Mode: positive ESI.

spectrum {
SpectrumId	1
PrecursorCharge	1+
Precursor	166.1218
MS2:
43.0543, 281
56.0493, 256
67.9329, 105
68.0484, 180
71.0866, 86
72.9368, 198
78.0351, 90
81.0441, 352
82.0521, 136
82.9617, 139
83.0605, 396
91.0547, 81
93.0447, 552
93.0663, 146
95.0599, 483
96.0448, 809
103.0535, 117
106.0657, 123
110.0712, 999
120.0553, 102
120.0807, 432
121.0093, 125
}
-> Ion formula probably C10H16NO+.

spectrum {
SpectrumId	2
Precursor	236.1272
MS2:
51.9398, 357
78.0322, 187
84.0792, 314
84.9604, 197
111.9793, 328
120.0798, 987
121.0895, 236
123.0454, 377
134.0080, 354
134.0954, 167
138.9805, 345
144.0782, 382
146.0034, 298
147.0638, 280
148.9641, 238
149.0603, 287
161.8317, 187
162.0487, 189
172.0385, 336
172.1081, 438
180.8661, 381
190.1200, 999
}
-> Fragments: 149.0603 C9H9O2+, 120.0798 C8H10N+. Ion formula probably C13H18NO3+. Much of the strong signal is not assigned to this ion.

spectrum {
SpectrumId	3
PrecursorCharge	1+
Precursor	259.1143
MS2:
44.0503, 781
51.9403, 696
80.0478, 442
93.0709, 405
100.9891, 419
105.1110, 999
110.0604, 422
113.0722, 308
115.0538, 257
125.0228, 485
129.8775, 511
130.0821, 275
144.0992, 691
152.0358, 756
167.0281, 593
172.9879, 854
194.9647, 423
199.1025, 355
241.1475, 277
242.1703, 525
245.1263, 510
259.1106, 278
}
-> By mass alone: 115.0538 C9H7+.

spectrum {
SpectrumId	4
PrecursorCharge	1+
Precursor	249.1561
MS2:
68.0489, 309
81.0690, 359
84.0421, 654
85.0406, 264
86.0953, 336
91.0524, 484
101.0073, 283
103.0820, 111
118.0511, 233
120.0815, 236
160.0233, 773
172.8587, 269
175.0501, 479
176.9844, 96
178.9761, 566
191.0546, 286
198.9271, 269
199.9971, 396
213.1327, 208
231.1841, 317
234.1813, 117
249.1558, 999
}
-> Ion formula C12H22N2NaO2+; adduct and structure open. Another ion of the same compound would help confirm this.

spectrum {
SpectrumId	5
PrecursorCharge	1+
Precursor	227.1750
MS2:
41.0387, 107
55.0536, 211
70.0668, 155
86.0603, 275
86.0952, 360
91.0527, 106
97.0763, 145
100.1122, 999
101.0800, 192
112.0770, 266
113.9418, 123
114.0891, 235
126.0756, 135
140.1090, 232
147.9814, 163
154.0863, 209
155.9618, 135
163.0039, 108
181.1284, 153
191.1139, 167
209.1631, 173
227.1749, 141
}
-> Ion formula C12H23N2O2+; adduct and structure open.

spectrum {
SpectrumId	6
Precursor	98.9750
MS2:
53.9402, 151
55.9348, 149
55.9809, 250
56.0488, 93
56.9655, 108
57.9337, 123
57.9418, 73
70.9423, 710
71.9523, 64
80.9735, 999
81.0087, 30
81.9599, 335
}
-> Reads as inorganic or metal-containing ion.

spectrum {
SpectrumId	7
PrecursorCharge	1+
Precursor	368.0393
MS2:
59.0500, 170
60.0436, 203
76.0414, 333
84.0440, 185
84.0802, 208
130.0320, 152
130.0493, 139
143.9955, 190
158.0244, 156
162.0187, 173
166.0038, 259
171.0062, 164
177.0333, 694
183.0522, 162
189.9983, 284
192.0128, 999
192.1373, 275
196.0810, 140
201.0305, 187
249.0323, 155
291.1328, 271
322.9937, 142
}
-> By mass alone: 84.0802 C5H10N+, 84.0440 C4H6NO+, 60.0436 C2H6NO+. Commonly read as 84.0802 (lysine or pipecolate immonium), 84.0440 (glutamate or glutamine fragment), though other structures fit.

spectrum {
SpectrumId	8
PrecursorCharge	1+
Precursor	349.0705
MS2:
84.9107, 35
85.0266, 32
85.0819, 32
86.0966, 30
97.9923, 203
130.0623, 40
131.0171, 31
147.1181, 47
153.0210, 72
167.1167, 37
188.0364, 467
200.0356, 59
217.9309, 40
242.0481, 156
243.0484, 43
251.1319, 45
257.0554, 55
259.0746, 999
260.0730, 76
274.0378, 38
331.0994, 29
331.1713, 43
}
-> Unassigned.

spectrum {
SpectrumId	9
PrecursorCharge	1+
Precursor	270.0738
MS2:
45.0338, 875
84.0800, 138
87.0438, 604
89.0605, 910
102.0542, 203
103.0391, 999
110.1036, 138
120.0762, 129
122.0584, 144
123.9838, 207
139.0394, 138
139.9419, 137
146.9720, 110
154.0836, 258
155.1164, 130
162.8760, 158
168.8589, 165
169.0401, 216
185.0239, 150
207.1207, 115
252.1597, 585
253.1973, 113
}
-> By mass alone: 103.0391 C4H7O3+, 87.0438 C4H7O2+, 45.0338 C2H5O+.

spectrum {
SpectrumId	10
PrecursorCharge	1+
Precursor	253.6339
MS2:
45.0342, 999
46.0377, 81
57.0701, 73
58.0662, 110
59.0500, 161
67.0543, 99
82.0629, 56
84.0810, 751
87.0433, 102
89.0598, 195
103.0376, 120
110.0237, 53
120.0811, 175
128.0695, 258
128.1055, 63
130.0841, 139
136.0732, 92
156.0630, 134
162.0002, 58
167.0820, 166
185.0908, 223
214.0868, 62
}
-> By mass alone: 45.0342 C2H5O+.

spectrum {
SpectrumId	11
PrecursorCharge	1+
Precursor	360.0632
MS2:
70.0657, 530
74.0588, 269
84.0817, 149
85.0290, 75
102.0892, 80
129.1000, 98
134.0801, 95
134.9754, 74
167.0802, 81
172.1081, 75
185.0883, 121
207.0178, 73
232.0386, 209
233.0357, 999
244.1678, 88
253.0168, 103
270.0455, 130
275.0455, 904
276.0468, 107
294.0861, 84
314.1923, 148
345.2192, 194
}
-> By mass alone: 85.0290 C4H5O2+, 70.0657 C4H8N+. Commonly read as 70.0657 (proline immonium), though other structures fit.

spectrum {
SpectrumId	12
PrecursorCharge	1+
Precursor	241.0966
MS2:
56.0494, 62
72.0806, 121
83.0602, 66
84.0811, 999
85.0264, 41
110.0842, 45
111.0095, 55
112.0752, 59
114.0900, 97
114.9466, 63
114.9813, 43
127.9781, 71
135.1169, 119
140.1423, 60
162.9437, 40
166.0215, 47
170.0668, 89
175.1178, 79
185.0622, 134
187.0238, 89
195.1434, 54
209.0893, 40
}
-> Ion formula probably C14H13N2O2+.

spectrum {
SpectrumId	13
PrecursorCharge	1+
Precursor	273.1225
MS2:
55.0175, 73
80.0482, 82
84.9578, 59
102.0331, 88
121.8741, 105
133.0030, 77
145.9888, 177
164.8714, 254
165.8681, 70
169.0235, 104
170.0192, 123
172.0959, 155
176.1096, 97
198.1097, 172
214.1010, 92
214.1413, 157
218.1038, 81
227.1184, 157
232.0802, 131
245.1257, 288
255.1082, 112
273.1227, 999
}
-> Peaks explained: 227.1184 C14H15N2O+, 102.0331 C7H4N+. Ion formula probably C15H17N2O3+.

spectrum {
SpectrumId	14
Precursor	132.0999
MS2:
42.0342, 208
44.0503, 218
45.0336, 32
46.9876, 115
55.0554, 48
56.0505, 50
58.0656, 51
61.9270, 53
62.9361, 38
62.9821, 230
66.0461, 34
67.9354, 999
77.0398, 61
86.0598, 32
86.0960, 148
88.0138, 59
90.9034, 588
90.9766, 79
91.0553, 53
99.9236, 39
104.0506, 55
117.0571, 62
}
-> By mass alone: 86.0960 C5H12N+, 58.0656 C3H8N+.

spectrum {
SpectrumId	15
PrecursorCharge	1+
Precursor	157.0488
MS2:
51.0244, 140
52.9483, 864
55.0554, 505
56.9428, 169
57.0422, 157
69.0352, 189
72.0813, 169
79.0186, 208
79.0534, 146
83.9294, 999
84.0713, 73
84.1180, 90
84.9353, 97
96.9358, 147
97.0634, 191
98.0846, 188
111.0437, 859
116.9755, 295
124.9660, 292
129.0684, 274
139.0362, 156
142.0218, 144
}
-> Ion C7H9O4+, likely [M+H]+ of C7H8O4; structure open. Much of the strong signal is not assigned to this ion.

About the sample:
Sample origin: Homo sapiens
Mass spectrometer: 6545 Q-TOF LC/MS
Study: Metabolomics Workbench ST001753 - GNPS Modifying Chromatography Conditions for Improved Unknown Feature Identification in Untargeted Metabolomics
